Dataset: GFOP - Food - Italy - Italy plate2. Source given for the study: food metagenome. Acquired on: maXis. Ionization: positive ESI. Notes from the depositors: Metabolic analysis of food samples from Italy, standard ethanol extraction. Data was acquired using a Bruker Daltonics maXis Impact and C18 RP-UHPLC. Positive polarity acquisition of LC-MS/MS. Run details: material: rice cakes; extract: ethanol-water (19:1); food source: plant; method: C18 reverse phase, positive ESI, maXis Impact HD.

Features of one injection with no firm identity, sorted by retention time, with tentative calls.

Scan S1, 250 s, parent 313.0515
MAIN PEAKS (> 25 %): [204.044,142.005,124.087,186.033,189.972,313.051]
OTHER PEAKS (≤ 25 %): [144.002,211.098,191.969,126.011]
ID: Tentatively Cc1cc(C)nc(NS(=O)(=O)c2ccc(N)c(Cl)c2)n1 (C12H13ClN4O2S, [M+H]+). Class: Benzene and substituted derivatives. Estimated probability 0.65.
Ranked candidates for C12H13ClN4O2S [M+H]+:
0.65 Cc1cc(C)nc(NS(=O)(=O)c2ccc(N)c(Cl)c2)n1
0.05 Cc1cc(C)nc(NS(=O)(=O)c2ccc(N)cc2Cl)n1
0.30 none of these
Peaks:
313.051 = C12H14ClN4O2S+ precursor
211.098 = C12H11N4+
204.044 = C11H9ClN2+•
189.972 = C6H5ClNO2S+
186.033 = C6H8N3O2S+
142.005 = C6H5ClNO+
124.087 = C6H10N3+

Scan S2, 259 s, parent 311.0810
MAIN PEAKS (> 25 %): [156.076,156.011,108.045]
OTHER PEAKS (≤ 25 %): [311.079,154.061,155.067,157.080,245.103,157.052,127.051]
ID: Likely Sulfadimethoxine, COc1cc(NS(=O)(=O)c2ccc(N)cc2)nc(OC)n1 (C12H14N4O4S, [M+H]+). Class: Benzene and substituted derivatives. Estimated probability 0.78.
Ranked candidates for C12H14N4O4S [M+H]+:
0.78 Sulfadimethoxine, COc1cc(NS(=O)(=O)c2ccc(N)cc2)nc(OC)n1
0.09 sulphamoprine, COc1cc(OC)nc(NS(=O)(=O)c2ccc(N)cc2)n1
0.05 Sulfadoxine, COc1ncnc(NS(=O)(=O)c2ccc(N)cc2)c1OC
0.08 none of these
Peaks:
311.079 = C12H15N4O4S+ precursor
245.103 = C12H13N4O2+ (loss of H2O2S)
156.076 = C6H10N3O2+ (*Nc1cc(OC)nc(OC)n1)
156.011 = C6H6NO2S+ (*S(=O)(=O)c1ccc(N)cc1)
154.061 = C6H8N3O2+ (*Nc1cc(OC)nc(OC)n1)
108.045 = C6H6NO+

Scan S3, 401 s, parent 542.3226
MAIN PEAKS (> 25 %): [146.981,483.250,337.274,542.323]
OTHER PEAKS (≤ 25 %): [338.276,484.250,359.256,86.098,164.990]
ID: Likely formula C26H50NO7P ([M+Na]+, ion C26H50NNaO7P+). Class: Glycerophospholipids. Estimated probability 1.00.
Peaks:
542.323 = C26H50NNaO7P+ precursor
337.274 = C21H37O3+
146.981 = C2H5NaO4P+

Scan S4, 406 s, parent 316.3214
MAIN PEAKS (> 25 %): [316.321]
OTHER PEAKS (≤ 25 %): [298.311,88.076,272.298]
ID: Likely formula C19H41NO2 ([M+H]+, ion C19H42NO2+). Estimated probability 0.77.
Ranked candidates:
0.09 2-amino-2-methyloctadecane-3,5-diol, CCCCCCCCCCCCCC(O)CC(O)C(C)(C)N as [M+H]+
0.05 2-(methylamino)octadecane-3,5-diol, CCCCCCCCCCCCCC(O)CC(O)C(C)NC as [M+H]+
0.05 FA 19:0, CCCCCCCCCCCCCCCCCCC(=O)O as [M+NH4]+
0.81 none of these
Peaks:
316.321 = C19H42NO2+ precursor
298.311 = C19H40NO+ (loss of H2O)
88.076 = C4H10NO+

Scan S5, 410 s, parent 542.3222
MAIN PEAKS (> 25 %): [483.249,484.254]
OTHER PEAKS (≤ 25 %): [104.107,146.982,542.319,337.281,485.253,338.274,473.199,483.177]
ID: Ion formula C26H50NNaO7P+; adduct and structure open.

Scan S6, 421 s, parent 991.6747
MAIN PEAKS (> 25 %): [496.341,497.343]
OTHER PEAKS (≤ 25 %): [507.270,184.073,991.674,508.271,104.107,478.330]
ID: Tentative composition C48H101N2O14P2+. Class: Glycerophospholipids. Estimated probability 0.82.
Peaks:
991.674 = C48H101N2O14P2+ precursor
496.341 = C31H46NO4+
184.073 = C5H15NO4P+
104.107 = C5H14NO+

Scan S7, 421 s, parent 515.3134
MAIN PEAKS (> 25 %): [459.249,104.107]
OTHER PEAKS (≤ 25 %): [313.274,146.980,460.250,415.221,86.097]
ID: Losses from the precursor: C4H8 to 459.249. By mass alone: 104.107 C5H14NO+. Commonly read as 104.107 (choline), though other structures fit.

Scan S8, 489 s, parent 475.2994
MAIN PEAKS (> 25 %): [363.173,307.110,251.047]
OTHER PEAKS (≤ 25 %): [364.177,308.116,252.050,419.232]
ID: Likely formula C28H43O4P ([M+H]+, ion C28H44O4P+). Class: Organic phosphoric acids and derivatives. Estimated probability 0.90.
Ranked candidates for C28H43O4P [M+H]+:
0.30 bis(2,4-ditert-butylphenyl) hydrogen phosphate, CC(C)(C)c1ccc(OP(=O)(O)Oc2ccc(C(C)(C)C)cc2C(C)(C)C)c(C(C)(C)C)c1
0.07 bis(2,6-ditert-butylphenyl) hydrogen phosphate, CC(C)(C)c1cccc(C(C)(C)C)c1OP(=O)(O)Oc1c(C(C)(C)C)cccc1C(C)(C)C
0.04 CC(C)(C)CC(C)(C)c1ccc(OP(=O)(O)Oc2ccc(C(C)(C)CC(C)(C)C)cc2)cc1
0.03 bis(3,5-ditert-butylphenyl) hydrogen phosphate, CC(C)(C)c1cc(OP(=O)(O)Oc2cc(C(C)(C)C)cc(C(C)(C)C)c2)cc(C(C)(C)C)c1
0.56 none of these
Peaks:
419.232 = C24H36O4P+ (loss of C4H8)
307.110 = C16H20O4P+
251.047 = C12H12O4P+

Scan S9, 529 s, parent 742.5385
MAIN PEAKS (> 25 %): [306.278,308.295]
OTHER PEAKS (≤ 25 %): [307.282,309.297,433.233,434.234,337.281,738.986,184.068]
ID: Tentative composition C41H77NO8P+. Class: Glycerophospholipids. Estimated probability 0.68.
Ranked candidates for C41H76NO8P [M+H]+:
0.30 LNAPE 18:1/N-18:2, CCCCCC=CCC=CCCCCCCCC(=O)NCCOP(=O)(O)OCC(O)COC(=O)CCCCCCCC=CCCCCCCCC
0.70 none of these
Peaks:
433.233 = C21H38O7P+
308.295 = C20H38NO+
306.278 = C20H36NO+

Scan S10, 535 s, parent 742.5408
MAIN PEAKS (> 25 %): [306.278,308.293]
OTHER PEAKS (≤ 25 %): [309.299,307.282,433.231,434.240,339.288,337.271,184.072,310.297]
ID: Tentative composition C41H77NO8P+. Class: Glycerophospholipids. Estimated probability 0.68.
Ranked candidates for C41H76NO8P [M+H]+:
0.30 LNAPE 18:1/N-18:2, CCCCCC=CCC=CCCCCCCCC(=O)NCCOP(=O)(O)OCC(O)COC(=O)CCCCCCCC=CCCCCCCCC
0.70 none of these
Peaks:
433.231 = C21H38O7P+
339.288 = C21H39O3+
337.271 = C21H37O3+
308.293 = C20H38NO+
306.278 = C20H36NO+
184.072 = C5H15NO4P+

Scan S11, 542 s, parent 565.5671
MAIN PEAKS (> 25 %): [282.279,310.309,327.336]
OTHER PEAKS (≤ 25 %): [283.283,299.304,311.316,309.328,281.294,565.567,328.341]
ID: Likely N-[2-(hexadecanoylamino)ethyl]octadecanamide, CCCCCCCCCCCCCCCCCC(=O)NCCNC(=O)CCCCCCCCCCCCCCC or a close isomer (C36H72N2O2, [M+H]+). Class: Fatty Acyls. Estimated probability 0.73.
Ranked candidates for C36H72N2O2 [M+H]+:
0.73 N-[2-(hexadecanoylamino)ethyl]octadecanamide, CCCCCCCCCCCCCCCCCC(=O)NCCNC(=O)CCCCCCCCCCCCCCC
0.27 none of these
Peaks:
565.567 = C36H73N2O2+ precursor
327.336 = C20H43N2O+
310.309 = C20H40NO+
299.304 = C18H39N2O+
282.279 = C18H36NO+
281.294 = C18H37N2+

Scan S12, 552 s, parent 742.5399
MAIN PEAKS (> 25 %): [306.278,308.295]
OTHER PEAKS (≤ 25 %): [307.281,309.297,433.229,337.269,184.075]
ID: Tentative composition C41H77NO8P+. Class: Glycerophospholipids. Estimated probability 0.68.
Ranked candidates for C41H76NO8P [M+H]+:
0.30 LNAPE 18:1/N-18:2, CCCCCC=CCC=CCCCCCCCC(=O)NCCOP(=O)(O)OCC(O)COC(=O)CCCCCCCC=CCCCCCCCC
0.70 none of these
Peaks:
308.295 = C20H38NO+
306.278 = C20H36NO+
184.075 = C12H10NO+

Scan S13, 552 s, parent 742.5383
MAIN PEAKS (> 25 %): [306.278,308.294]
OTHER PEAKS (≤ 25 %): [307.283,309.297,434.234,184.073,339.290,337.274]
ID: Tentative composition C41H77NO8P+. Class: Glycerophospholipids. Estimated probability 0.68.
Ranked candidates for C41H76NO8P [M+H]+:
0.30 LNAPE 18:1/N-18:2, CCCCCC=CCC=CCCCCCCCC(=O)NCCOP(=O)(O)OCC(O)COC(=O)CCCCCCCC=CCCCCCCCC
0.70 none of these
Peaks:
339.290 = C21H39O3+
337.274 = C21H37O3+
308.294 = C20H38NO+
306.278 = C20H36NO+
184.073 = C5H15NO4P+

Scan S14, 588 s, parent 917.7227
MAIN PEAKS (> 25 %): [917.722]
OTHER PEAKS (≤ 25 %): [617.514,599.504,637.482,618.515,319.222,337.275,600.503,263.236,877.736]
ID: No confident match or formula.

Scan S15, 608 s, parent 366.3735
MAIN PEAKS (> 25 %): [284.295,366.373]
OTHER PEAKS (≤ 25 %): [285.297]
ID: Likely N-cyclohexyloctadecanamide, CCCCCCCCCCCCCCCCCC(=O)NC1CCCCC1 or a close isomer (C24H47NO, [M+H]+). Class: Fatty Acyls. Estimated probability 0.78.
Ranked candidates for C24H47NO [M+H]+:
0.78 N-cyclohexyloctadecanamide, CCCCCCCCCCCCCCCCCC(=O)NC1CCCCC1
0.22 none of these
Peaks:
366.373 = C24H48NO+ precursor
284.295 = C18H38NO+ (loss of C6H10)

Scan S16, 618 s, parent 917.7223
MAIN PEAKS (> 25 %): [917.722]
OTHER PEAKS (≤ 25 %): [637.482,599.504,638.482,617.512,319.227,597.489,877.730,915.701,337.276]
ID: Tentative composition C57H98NaO7+.
Peaks:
917.722 = C57H98NaO7+ precursor
877.730 = C57H97O6+ (loss of HNaO)
638.482 = C39H67NaO5+•
599.504 = C39H67O4+
597.489 = C39H65O4+
319.227 = C20H31O3+

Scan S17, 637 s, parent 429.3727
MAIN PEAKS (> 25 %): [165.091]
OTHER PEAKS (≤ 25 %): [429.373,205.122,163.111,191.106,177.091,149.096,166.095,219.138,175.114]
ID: Likely formula C29H48O2 ([M+H]+, ion C29H49O2+). Class: Prenol lipids. Estimated probability 0.72.
Ranked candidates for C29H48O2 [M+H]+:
0.30 C=C(C)CCCC(C)CCCC(C)CCCC1(C)CCc2c(C)c(O)c(C)c(C)c2O1
0.03 C=C(C)C(CCC(C)CCCC(C)C)CCC1(C)CCc2c(C)c(O)c(C)c(C)c2O1
0.67 none of these
Peaks:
429.373 = C29H49O2+ precursor
219.138 = C14H19O2+
205.122 = C13H17O2+
191.106 = C12H15O2+
177.091 = C11H13O2+
165.091 = C10H13O2+
163.111 = C11H15O+
149.096 = C10H13O+

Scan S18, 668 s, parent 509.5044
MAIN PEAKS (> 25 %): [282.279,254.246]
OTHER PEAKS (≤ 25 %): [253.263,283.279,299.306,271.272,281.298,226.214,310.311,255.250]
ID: [M+H]+ of C32H64N2O2; a weak lead is N-[2-(tetradecanoylamino)ethyl]hexadecanamide, CCCCCCCCCCCCCCCC(=O)NCCNC(=O)CCCCCCCCCCCCC or something close to it. Class: Fatty Acyls. Estimated probability 0.50.
Ranked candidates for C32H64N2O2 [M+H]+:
0.50 N-[2-(tetradecanoylamino)ethyl]hexadecanamide, CCCCCCCCCCCCCCCC(=O)NCCNC(=O)CCCCCCCCCCCCC
0.50 none of these
Peaks:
310.311 = C20H40NO+
299.306 = C18H39N2O+
282.279 = C18H36NO+
271.272 = C16H35N2O+
254.246 = C16H32NO+
253.263 = C16H33N2+

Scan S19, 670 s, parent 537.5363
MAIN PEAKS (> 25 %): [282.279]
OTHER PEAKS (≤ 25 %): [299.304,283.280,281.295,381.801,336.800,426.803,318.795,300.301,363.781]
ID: [M+H]+ of C34H68N2O2; a weak lead is N-[2-(hexadecanoylamino)ethyl]hexadecanamide, CCCCCCCCCCCCCCCC(=O)NCCNC(=O)CCCCCCCCCCCCCCC or something close to it. Class: Fatty Acyls. Estimated probability 0.66.
Ranked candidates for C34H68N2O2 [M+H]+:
0.66 N-[2-(hexadecanoylamino)ethyl]hexadecanamide, CCCCCCCCCCCCCCCC(=O)NCCNC(=O)CCCCCCCCCCCCCCC
0.34 none of these
Peaks:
299.304 = C18H39N2O+
282.279 = C18H36NO+
281.295 = C18H37N2+

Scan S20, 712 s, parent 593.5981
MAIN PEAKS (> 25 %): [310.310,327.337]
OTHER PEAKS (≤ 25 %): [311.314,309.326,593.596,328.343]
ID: Likely CCCCCCCCCCCCCCCCCC(=O)NCCNC(=O)CCCCCCCCCCCCCCCCC or a close isomer (C38H76N2O2, [M+H]+). Class: Fatty Acyls. Estimated probability 0.75.
Ranked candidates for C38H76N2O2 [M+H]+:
0.75 CCCCCCCCCCCCCCCCCC(=O)NCCNC(=O)CCCCCCCCCCCCCCCCC
0.25 none of these
Peaks:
593.596 = C38H77N2O2+ precursor
327.337 = C20H43N2O+
310.310 = C20H40NO+
309.326 = C20H41N2+

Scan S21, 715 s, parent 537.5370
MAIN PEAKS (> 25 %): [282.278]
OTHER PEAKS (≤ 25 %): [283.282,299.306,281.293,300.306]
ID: [M+H]+ of C34H68N2O2; a weak lead is N-[2-(hexadecanoylamino)ethyl]hexadecanamide, CCCCCCCCCCCCCCCC(=O)NCCNC(=O)CCCCCCCCCCCCCCC or something close to it. Class: Fatty Acyls. Estimated probability 0.68.
Ranked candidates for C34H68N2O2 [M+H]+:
0.68 N-[2-(hexadecanoylamino)ethyl]hexadecanamide, CCCCCCCCCCCCCCCC(=O)NCCNC(=O)CCCCCCCCCCCCCCC
0.32 none of these
Peaks:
282.278 = C18H36NO+
281.293 = C18H37N2+

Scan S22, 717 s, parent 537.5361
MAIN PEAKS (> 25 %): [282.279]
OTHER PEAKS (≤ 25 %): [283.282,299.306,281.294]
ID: [M+H]+ of C34H68N2O2; a weak lead is N-[2-(hexadecanoylamino)ethyl]hexadecanamide, CCCCCCCCCCCCCCCC(=O)NCCNC(=O)CCCCCCCCCCCCCCC or something close to it. Class: Fatty Acyls. Estimated probability 0.68.
Ranked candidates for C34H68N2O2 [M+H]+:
0.68 N-[2-(hexadecanoylamino)ethyl]hexadecanamide, CCCCCCCCCCCCCCCC(=O)NCCNC(=O)CCCCCCCCCCCCCCC
0.32 none of these
Peaks:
299.306 = C18H39N2O+
282.279 = C18H36NO+
281.294 = C18H37N2+

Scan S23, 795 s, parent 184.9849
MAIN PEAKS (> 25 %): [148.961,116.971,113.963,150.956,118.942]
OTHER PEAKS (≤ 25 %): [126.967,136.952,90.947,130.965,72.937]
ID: Likely inorganic or metal-containing ion. Estimated probability 0.80.
